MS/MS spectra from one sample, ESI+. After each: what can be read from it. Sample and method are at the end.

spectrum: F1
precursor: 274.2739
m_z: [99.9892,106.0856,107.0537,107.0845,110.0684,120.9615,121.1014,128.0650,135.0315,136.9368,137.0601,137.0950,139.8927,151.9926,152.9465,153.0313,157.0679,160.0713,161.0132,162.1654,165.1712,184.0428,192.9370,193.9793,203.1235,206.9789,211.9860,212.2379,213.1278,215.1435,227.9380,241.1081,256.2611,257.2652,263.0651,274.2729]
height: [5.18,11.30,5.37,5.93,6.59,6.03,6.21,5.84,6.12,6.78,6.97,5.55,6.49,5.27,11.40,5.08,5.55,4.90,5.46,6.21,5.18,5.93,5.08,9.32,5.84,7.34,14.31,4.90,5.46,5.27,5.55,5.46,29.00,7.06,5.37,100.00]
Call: Best ion formula, uncertain: C16H36NO2+. Elutes at 7.0 min.

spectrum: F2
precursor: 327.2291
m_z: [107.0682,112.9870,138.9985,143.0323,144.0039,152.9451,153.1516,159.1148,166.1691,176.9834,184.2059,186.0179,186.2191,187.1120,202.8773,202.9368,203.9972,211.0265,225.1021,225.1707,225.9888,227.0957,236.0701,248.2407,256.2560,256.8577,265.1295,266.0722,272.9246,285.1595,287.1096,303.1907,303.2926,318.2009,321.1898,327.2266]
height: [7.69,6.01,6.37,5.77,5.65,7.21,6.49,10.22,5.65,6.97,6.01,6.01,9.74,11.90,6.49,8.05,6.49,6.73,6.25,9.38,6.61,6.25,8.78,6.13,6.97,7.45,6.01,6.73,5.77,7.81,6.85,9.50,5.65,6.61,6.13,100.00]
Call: Best ion formula, uncertain: C20H32NaO2+. A better scan would help confirm this. Elutes at 10.4 min.

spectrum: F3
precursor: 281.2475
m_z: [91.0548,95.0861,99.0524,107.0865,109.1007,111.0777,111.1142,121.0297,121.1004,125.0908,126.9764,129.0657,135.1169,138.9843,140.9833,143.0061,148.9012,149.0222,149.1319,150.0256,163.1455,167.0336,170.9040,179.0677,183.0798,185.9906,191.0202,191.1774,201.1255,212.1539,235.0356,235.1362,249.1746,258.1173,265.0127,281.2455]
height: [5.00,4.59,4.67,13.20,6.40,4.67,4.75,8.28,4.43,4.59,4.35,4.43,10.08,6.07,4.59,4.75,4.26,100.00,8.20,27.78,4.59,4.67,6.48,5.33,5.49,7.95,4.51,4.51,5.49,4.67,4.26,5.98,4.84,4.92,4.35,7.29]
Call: Best ion formula, uncertain: C18H33O2+. Some main peaks are unassigned, so the spectrum may be mixed. Elutes at 10.5 min.

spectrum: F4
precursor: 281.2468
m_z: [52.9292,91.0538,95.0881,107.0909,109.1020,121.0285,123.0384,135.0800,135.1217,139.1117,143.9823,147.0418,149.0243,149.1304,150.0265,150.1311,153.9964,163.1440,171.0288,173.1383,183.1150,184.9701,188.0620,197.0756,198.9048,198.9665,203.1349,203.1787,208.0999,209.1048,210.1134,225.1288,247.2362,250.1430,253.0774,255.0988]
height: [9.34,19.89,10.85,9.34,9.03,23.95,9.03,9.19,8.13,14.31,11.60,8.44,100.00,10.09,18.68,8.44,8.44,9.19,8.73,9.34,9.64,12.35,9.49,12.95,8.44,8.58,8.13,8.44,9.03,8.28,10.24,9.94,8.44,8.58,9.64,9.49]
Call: Best ion formula, uncertain: C18H33O2+. Some main peaks are unassigned, so the spectrum may be mixed. Elutes at 10.5 min.

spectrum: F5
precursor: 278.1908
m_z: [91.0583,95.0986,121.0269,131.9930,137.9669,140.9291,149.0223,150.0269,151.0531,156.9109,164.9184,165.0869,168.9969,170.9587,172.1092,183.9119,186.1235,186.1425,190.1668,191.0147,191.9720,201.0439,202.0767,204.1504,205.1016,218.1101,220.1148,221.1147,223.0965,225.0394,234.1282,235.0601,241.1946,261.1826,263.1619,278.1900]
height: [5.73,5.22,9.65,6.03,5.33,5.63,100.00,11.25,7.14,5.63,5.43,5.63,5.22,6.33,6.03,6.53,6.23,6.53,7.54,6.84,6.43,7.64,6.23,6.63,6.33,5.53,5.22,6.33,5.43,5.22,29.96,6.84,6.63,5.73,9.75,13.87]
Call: Best ion formula, uncertain: C20H24N+. A better scan would help confirm this. Some main peaks are unassigned, so the spectrum may be mixed. Elutes at 10.6 min.

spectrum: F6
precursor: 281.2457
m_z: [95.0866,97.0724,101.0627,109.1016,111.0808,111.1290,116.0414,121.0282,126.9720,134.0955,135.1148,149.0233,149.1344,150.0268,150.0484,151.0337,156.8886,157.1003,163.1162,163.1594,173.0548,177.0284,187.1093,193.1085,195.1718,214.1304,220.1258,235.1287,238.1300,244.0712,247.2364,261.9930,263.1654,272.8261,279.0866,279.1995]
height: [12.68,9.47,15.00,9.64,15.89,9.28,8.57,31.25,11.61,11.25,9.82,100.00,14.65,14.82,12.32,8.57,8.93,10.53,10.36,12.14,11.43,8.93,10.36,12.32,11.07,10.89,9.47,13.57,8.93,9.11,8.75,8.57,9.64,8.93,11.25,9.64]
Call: Best ion formula, uncertain: C18H33O2+. A better scan would help confirm this. Some main peaks are unassigned, so the spectrum may be mixed. Elutes at 10.7 min.

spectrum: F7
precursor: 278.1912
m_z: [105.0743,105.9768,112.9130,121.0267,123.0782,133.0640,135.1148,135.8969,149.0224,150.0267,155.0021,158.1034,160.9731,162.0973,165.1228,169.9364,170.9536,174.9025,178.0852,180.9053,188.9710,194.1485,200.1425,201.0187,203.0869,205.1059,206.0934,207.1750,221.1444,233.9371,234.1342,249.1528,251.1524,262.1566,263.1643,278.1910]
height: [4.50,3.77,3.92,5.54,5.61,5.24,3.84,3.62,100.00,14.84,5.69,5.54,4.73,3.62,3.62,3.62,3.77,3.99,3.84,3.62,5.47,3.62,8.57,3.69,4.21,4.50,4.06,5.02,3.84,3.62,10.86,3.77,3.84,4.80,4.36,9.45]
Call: Best ion formula, uncertain: C20H24N+. A better scan would help confirm this. Some main peaks are unassigned, so the spectrum may be mixed. Elutes at 10.7 min.

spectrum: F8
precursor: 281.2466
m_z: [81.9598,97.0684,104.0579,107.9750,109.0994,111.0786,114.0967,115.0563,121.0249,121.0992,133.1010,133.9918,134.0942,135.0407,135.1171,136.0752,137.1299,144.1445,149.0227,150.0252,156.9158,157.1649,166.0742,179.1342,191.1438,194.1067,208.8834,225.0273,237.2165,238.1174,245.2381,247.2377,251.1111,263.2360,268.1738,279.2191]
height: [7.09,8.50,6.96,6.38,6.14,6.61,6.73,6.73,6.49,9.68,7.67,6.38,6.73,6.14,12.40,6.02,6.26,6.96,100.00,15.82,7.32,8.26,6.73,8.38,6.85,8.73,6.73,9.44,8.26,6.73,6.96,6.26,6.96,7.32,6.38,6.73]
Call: Best ion formula, uncertain: C18H33O2+. Some main peaks are unassigned, so the spectrum may be mixed. Elutes at 10.8 min.

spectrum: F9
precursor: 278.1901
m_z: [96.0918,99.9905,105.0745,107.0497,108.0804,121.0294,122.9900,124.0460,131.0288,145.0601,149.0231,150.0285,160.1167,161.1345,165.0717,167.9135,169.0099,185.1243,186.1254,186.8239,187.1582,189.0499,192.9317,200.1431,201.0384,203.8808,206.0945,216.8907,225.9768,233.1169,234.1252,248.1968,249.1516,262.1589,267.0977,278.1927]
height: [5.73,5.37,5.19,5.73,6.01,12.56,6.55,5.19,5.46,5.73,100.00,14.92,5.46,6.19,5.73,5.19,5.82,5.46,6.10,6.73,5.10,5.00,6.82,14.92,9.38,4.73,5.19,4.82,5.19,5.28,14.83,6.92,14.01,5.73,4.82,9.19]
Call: Ion formula C20H24N+; adduct and structure open. A better scan would help confirm this. Some main peaks are unassigned, so the spectrum may be mixed. Elutes at 11.3 min.

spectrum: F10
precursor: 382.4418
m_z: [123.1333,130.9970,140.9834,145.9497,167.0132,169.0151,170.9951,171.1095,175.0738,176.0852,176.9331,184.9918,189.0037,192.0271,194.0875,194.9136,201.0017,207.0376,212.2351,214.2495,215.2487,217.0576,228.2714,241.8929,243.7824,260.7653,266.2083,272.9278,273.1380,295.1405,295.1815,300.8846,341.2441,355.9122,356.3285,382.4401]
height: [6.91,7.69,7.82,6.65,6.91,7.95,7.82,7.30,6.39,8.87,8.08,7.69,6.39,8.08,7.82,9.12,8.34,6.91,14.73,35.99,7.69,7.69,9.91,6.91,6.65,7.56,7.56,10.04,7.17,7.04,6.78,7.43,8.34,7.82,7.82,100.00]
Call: Best ion formula, uncertain: C26H56N+. A better scan would help confirm this. Elutes at 12.1 min.

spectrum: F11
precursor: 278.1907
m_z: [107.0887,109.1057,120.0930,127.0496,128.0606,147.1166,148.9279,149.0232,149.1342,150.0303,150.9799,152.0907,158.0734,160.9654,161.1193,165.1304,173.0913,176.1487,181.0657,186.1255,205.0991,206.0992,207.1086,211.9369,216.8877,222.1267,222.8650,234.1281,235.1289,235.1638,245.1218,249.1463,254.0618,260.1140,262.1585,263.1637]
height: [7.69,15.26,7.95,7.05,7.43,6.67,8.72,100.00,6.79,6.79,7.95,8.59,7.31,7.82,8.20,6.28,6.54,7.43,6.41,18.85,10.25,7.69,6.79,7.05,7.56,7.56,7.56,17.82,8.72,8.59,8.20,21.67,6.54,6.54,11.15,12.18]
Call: Best ion formula, uncertain: C20H24N+. A better scan would help confirm this. Some main peaks are unassigned, so the spectrum may be mixed. Elutes at 12.9 min.

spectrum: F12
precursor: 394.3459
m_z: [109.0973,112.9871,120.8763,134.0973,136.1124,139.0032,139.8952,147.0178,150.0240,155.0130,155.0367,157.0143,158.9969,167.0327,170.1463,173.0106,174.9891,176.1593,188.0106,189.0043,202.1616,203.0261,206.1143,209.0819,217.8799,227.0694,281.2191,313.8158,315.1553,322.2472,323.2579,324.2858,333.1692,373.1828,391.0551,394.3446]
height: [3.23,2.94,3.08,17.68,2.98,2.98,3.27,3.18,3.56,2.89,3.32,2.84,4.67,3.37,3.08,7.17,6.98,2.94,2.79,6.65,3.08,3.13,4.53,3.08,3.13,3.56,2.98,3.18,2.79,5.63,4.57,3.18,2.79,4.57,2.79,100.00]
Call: Best ion formula, uncertain: C28H44N+. The call may need more than this one scan. Elutes at 13.1 min.

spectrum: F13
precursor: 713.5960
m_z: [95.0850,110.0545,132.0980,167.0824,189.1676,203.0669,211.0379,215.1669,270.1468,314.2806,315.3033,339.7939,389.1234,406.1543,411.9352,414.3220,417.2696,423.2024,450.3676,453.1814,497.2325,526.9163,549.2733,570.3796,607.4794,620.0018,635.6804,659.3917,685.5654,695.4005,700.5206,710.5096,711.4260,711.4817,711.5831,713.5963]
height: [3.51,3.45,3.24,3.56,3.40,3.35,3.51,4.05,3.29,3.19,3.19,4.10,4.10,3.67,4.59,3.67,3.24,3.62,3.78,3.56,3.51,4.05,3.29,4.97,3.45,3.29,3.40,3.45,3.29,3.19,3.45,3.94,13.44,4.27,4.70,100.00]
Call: Mass differences fit C2H4 to 685.5654. Low-mass fragments fit 95.0850 C7H11+. No confident formula. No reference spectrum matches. Elutes at 13.3 min.

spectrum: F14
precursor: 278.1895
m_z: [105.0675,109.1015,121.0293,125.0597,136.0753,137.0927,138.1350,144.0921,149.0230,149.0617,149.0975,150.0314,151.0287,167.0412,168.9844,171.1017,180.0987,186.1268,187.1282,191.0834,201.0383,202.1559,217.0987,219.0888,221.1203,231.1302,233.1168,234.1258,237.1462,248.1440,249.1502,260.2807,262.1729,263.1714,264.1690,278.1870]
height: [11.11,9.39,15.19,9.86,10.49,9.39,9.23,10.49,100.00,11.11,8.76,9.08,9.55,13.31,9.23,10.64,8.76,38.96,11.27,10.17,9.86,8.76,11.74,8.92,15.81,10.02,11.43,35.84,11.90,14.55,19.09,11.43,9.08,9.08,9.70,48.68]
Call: Best ion formula, uncertain: C20H24N+. Some main peaks are unassigned, so the spectrum may be mixed. Elutes at 13.5 min.

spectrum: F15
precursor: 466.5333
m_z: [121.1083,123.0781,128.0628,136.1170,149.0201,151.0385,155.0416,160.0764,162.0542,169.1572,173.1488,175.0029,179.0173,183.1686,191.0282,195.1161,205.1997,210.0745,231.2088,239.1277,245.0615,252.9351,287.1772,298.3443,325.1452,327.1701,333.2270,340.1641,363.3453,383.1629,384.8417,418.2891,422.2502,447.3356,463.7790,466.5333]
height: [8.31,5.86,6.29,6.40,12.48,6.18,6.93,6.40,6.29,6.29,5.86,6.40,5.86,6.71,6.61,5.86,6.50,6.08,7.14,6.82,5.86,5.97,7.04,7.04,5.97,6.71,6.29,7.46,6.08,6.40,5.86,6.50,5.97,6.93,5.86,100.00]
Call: Best ion formula, uncertain: C32H68N+. A better scan would help confirm this. Elutes at 13.6 min.

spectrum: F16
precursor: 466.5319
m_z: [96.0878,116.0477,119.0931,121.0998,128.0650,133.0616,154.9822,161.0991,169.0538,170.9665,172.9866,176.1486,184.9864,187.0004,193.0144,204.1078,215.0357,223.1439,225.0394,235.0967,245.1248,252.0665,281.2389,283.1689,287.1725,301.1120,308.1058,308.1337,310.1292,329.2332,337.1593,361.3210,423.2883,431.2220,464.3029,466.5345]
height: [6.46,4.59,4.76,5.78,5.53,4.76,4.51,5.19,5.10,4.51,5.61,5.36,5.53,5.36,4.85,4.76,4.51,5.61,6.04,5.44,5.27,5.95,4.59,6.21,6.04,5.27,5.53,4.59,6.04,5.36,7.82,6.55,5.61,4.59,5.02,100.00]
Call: Best ion formula, uncertain: C32H68N+. A better scan would help confirm this. Elutes at 13.6 min.

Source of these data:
Mass spectrometer: maXis
Run details: a blank or control run
Material: stool
Method: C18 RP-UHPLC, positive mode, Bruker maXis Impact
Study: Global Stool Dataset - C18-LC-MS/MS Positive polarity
